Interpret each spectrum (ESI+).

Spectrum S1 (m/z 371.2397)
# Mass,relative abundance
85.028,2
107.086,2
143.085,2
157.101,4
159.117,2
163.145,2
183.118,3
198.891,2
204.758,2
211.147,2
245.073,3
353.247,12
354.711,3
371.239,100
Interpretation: By mass alone: 159.117 C12H15+, 157.101 C12H13+, 143.085 C11H11+, 107.086 C8H11+, 85.028 C4H5O2+. No formula scored well. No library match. Eluted at 220 s.

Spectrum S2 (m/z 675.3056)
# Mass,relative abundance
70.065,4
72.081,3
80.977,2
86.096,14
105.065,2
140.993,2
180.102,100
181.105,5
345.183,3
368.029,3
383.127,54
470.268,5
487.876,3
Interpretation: By mass alone: 86.096 C5H12N+. Formula candidates: C41H43N2O7+, score 0.10. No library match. Eluted at 239 s.

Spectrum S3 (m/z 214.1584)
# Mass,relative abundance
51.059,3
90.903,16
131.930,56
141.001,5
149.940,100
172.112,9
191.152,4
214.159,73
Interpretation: Reads as inorganic or metal-containing ion. Confidence 0.80. Eluted at 412 s.

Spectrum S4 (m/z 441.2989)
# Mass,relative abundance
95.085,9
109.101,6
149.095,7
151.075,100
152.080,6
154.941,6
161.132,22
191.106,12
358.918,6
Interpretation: [M+H]+ of C28H40O4; a weak lead is 13'-carboxy-gamma-tocotrienol, CC(=CCCC(C)=CCCC1(C)CCc2cc(O)c(C)c(C)c2O1)CCC=C(C)C(=O)O or something close to it. Confidence 0.52. Eluted at 452 s.
Chance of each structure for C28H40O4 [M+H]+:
13'-carboxy-gamma-tocotrienol, CC(=CCCC(C)=CCCC1(C)CCc2cc(O)c(C)c(C)c2O1)CCC=C(C)C(=O)O 41%
CC(=CCCC(C)=CCCC1(C)CCc2c(C)c(O)cc(C)c2O1)CCC=C(C)C(=O)O 5%
none of these 54%

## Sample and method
Organism or sample type: Rattus
Instrument: Q Exactive
Preparation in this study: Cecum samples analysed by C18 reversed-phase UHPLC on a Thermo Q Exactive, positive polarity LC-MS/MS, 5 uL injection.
Material: cecum
Method: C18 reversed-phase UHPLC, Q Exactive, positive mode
Study: SEED - Rat Cecum
Keywords: SEED, CMI, rat, cecum
